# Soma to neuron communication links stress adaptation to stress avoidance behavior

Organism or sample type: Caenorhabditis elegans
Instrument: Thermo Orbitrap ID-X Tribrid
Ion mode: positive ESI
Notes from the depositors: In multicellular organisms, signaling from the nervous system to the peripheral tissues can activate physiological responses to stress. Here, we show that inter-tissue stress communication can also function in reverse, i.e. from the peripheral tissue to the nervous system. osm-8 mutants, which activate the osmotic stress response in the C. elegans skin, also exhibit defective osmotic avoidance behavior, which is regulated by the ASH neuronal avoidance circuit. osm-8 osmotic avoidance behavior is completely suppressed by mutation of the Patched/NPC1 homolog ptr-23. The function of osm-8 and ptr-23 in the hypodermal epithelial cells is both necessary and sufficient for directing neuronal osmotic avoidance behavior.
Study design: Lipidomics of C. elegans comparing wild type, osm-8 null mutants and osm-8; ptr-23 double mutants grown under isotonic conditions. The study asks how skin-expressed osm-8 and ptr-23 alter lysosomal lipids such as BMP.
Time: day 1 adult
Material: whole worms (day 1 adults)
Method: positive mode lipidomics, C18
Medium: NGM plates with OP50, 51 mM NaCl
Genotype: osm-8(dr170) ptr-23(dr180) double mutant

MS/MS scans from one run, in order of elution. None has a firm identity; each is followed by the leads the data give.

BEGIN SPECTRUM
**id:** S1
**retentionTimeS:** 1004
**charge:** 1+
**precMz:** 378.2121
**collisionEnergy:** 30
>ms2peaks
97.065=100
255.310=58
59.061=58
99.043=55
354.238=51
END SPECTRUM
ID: Ion formula probably C17H32NO8+. A better scan would help confirm this. Much of the strong signal is not assigned to this ion.

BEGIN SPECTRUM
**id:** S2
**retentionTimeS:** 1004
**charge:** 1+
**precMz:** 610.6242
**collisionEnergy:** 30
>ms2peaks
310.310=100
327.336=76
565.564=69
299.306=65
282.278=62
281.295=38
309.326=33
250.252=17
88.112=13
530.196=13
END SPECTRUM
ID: Ranked ion formulas (unconfirmed): C38H80N3O2+, score 0.90. If right, neutral C38H79N3O2, [M+H]+. Assuming C38H80N3O2+: main product ions: 565.564 C36H73N2O2+, 327.336 C20H43N2O+, 310.310 C20H40NO+, 309.326 C20H41N2+, 299.306 C18H39N2O+, 282.278 C18H36NO+, 281.295 C18H37N2+, 250.252 C17H32N+, 88.112 C5H14N+. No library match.

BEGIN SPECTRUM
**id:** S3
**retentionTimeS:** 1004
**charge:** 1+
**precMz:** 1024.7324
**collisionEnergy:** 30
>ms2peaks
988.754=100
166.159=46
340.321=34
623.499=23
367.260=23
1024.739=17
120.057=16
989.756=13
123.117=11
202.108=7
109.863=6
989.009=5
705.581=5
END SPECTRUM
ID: Mass differences fit HCl to 988.754. By mass alone: 166.159 C11H20N+, 123.117 C9H15+. No confident formula. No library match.

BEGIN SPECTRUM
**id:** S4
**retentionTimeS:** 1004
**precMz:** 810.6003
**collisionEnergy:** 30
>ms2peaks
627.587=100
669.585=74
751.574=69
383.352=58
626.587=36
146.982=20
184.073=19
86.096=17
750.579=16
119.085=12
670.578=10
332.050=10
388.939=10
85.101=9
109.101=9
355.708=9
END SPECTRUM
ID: Composition C46H85NO8P+; not identified further.

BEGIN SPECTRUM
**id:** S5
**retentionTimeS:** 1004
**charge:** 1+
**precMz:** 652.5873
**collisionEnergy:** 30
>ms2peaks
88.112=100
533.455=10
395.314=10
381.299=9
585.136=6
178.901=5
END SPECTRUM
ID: Ranked ion formulas (unconfirmed): C40H78NO5+, score 0.83. Assuming C40H78NO5+: fragment formulas: 395.314 C24H43O4+, 381.299 C23H41O4+. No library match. The spectrum may be mixed.

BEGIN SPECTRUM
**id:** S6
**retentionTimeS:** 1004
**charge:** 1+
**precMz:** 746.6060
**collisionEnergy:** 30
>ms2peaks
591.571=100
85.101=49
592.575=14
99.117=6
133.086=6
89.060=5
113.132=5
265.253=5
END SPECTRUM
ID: Ion formula probably C42H85NO7P+. (p = 0.55).
Annotated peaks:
85.101 C6H13+
99.117 C7H15+
113.132 C8H17+
265.253 C18H33O+
591.571 C39H75O3+ (C3H10NO4P lost)

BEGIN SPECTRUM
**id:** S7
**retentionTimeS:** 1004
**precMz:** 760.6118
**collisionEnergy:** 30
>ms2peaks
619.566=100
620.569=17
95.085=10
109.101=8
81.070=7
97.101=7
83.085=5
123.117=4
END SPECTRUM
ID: By mass alone: 109.101 C8H13+, 97.101 C7H13+, 95.085 C7H11+, 83.085 C6H11+, 81.070 C6H9+. No confident formula. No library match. The spectrum may be mixed.

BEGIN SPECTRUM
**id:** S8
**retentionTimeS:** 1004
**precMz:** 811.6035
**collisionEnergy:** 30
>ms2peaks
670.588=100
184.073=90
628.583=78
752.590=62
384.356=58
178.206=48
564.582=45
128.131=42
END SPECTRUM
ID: Composition C46H85NO8P+; not identified further. What was isolated is the M+1 isotope of that ion.
